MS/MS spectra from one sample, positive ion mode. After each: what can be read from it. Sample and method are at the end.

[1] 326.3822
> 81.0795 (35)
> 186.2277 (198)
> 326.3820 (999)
Composition C22H48N+; not identified further. This scan alone may not settle the call. Elutes at 7.6 min.

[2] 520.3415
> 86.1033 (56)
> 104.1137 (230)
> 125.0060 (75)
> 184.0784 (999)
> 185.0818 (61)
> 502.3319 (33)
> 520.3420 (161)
Likely formula C26H50NO7P ([M+H]+, ion C26H51NO7P+). Class: Glycerophospholipids. Elutes at 6.4 min.
Assigned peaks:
  m/z 520.3420 C26H51NO7P+ (precursor)
  m/z 184.0784 C12H10NO+

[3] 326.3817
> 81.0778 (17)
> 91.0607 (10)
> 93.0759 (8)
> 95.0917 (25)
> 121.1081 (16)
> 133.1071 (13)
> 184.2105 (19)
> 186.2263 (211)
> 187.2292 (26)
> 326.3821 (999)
Tentative composition C22H48N+. Elutes at 7.4 min.

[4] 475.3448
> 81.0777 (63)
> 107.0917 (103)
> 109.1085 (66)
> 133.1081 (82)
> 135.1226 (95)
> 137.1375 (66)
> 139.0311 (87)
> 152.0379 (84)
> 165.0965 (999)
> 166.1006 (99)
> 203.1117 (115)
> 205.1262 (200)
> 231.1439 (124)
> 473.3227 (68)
Likely formula C29H46O5 ([M+H]+, ion C29H47O5+). Some main peaks are unassigned, so the spectrum may be mixed. Elutes at 7.0 min.

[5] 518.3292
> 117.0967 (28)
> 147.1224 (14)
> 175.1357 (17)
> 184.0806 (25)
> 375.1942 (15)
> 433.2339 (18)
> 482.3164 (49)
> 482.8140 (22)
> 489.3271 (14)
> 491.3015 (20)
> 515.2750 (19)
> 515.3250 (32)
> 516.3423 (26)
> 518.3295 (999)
Tentative composition C26H49NO7P+. This scan alone may not settle the call. Elutes at 7.1 min.

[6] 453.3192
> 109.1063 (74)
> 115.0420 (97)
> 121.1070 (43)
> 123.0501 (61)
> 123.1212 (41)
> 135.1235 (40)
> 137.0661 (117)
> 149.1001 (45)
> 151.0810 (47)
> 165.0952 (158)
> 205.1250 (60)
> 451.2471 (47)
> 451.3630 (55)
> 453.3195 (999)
Tentative composition C24H46NaO6+. This scan alone may not settle the call. Elutes at 6.9 min.

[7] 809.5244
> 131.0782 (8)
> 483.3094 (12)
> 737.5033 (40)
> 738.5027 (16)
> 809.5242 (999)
Tentative composition C39H78NaO15+. Another ion of the same compound would help confirm this. Elutes at 6.6 min.

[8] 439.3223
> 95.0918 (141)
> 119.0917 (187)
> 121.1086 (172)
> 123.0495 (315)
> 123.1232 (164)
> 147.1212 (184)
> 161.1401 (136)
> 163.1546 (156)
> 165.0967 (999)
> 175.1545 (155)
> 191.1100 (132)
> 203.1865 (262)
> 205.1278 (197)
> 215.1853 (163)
Small ions: 161.1401 C6H17N4O+. Elutes at 7.7 min.

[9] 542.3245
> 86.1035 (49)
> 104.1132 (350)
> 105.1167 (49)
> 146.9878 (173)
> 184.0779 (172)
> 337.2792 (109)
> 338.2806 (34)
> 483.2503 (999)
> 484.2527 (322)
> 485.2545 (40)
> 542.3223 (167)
Likely formula C26H50NO7P ([M+Na]+, ion C26H50NNaO7P+). Class: Glycerophospholipids. Elutes at 6.4 min.
Assigned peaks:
  m/z 542.3223 C26H50NNaO7P+ (precursor)
  m/z 483.2503 C23H41NaO7P+ (C3H9N lost)
  m/z 184.0779 C12H10NO+

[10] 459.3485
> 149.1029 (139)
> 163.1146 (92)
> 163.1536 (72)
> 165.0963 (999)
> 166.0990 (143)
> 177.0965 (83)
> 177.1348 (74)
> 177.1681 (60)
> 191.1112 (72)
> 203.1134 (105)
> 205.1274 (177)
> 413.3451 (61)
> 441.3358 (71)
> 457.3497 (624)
Composition C29H47O4+; not identified further. This scan alone may not settle the call. Some main peaks are unassigned, so the spectrum may be mixed. Elutes at 8.1 min.

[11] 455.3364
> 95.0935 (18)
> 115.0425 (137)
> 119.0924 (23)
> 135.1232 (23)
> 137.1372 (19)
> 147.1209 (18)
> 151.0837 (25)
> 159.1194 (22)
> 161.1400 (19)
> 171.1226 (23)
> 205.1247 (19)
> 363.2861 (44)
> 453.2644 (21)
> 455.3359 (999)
Tentative composition C24H48NaO6+. This scan alone may not settle the call. Elutes at 7.3 min.

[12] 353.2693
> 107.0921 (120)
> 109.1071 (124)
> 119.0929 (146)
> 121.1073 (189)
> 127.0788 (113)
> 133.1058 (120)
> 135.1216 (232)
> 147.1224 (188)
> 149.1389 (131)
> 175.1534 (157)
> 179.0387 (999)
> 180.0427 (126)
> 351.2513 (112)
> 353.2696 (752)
Tentative composition C21H37O4+. This scan alone may not settle the call. Some main peaks are unassigned, so the spectrum may be mixed. Elutes at 6.4 min.

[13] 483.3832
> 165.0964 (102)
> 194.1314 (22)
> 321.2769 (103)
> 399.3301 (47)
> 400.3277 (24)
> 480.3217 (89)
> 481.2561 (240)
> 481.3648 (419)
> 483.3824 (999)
Tentative composition C30H52NaO3+. This scan alone may not settle the call. Elutes at 8.1 min.

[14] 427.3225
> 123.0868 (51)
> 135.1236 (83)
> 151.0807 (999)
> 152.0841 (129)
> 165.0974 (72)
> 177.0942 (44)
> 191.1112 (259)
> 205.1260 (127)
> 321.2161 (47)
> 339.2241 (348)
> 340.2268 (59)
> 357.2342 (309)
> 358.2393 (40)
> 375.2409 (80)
Likely formula C28H42O3 ([M+H]+, ion C28H43O3+). Some main peaks are unassigned, so the spectrum may be mixed. Elutes at 7.2 min.

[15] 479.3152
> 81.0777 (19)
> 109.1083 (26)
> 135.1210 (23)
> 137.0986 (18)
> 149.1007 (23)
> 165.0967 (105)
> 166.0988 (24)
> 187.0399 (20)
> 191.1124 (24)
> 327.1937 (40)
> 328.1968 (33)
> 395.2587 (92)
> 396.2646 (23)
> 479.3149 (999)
Likely formula C29H44O4 ([M+Na]+, ion C29H44NaO4+). Elutes at 7.6 min.

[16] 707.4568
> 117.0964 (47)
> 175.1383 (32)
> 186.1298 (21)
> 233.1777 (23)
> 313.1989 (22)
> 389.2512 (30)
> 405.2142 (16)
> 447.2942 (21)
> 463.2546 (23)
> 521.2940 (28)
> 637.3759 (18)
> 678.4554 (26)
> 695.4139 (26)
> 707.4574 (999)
Tentative composition C34H68NaO13+. This scan alone may not settle the call. Elutes at 8.2 min.

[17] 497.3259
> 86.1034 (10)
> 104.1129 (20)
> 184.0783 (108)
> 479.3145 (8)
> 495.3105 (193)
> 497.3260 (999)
Tentative composition C29H46NaO5+. This scan alone may not settle the call. Elutes at 6.9 min.

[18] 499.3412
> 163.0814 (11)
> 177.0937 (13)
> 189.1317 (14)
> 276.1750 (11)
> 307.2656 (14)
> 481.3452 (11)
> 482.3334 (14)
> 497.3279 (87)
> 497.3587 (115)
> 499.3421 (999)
Likely formula C29H48O5 ([M+Na]+, ion C29H48NaO5+). Elutes at 8.1 min.

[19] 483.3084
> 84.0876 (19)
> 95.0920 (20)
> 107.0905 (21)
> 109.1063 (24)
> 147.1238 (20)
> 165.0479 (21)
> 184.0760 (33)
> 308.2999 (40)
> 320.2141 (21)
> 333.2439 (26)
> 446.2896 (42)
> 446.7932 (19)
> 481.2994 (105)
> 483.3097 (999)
Small ions: 147.1238 C5H15N4O+. Elutes at 6.6 min.

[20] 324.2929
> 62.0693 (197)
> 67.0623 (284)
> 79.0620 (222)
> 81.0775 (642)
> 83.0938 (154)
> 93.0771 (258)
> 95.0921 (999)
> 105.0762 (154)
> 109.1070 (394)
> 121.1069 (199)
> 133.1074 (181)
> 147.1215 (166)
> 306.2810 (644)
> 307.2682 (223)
Tentative composition C20H38NO2+. This scan alone may not settle the call. Some main peaks are unassigned, so the spectrum may be mixed. Elutes at 7.3 min.

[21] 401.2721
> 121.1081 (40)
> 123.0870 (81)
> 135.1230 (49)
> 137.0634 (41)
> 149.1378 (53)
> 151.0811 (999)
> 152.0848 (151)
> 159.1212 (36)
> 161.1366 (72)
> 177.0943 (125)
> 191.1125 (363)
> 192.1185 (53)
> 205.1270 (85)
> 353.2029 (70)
Tentative composition C23H38NaO4+. Another ion of the same compound would help confirm this. Some main peaks are unassigned, so the spectrum may be mixed. Elutes at 7.1 min.

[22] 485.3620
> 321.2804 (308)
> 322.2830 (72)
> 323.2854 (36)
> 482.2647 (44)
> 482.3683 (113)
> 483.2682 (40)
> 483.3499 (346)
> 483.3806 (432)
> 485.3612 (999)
Composition C29H50NaO4+; not identified further. Another ion of the same compound would help confirm this. Elutes at 8.1 min.

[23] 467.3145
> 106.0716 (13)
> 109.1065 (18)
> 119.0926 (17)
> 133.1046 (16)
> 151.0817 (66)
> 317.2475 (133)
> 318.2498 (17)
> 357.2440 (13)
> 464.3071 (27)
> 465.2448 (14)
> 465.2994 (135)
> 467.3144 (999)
Tentative composition C28H44NaO4+. This scan alone may not settle the call. Elutes at 7.3 min.

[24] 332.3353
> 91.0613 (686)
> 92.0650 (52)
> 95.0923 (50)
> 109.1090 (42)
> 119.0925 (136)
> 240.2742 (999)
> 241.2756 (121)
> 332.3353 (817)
Composition C23H42N+; not identified further. This scan alone may not settle the call. Some main peaks are unassigned, so the spectrum may be mixed. Elutes at 7.1 min.

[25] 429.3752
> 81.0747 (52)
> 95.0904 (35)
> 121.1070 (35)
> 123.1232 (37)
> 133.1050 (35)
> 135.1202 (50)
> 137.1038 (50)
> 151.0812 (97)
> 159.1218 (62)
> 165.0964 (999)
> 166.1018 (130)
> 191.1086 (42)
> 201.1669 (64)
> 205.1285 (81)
Tentative composition C29H49O2+. Some main peaks are unassigned, so the spectrum may be mixed. Elutes at 7.5 min.

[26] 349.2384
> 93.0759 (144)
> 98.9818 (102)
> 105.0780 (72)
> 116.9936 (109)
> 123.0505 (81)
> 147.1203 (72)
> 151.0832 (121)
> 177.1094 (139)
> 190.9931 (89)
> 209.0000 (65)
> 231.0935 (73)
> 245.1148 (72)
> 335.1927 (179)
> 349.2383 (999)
Tentative composition C21H33O4+. This scan alone may not settle the call. Elutes at 6.9 min.

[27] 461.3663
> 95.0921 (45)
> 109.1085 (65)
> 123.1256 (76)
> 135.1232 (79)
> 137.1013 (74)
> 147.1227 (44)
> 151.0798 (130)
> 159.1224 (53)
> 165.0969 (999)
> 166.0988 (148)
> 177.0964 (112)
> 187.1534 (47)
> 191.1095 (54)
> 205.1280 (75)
Composition C29H49O4+; not identified further. This scan alone may not settle the call. Some main peaks are unassigned, so the spectrum may be mixed. Elutes at 7.4 min.

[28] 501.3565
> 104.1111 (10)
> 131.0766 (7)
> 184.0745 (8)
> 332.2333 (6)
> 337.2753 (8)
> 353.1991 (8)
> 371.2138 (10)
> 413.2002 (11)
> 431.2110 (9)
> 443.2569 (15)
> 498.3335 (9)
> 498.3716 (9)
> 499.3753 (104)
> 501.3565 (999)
Tentative composition C29H50NaO5+. Another ion of the same compound would help confirm this. Elutes at 6.8 min.

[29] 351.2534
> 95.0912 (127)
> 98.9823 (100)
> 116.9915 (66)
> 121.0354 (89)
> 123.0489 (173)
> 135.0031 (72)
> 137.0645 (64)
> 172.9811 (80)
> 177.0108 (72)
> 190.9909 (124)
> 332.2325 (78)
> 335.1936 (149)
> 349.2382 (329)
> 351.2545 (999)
Tentative composition C19H36NaO4+. Another ion of the same compound would help confirm this. Elutes at 6.8 min.

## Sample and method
Source: Mus musculus
Acquired on: impact
Preparation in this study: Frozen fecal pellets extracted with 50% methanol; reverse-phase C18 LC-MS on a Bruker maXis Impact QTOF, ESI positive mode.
Sample metadata: material: feces; health: Chagas disease (infected); infection phase: pre; extract: 50% methanol; latitude and longitude as deposited: 32.84 N, 117.26 W; time: day 0 post-infection; treatment: Trypanosoma cruzi infection (CL+Luc); method: LC-MS C18 positive ESI, maXis Impact
MassIVE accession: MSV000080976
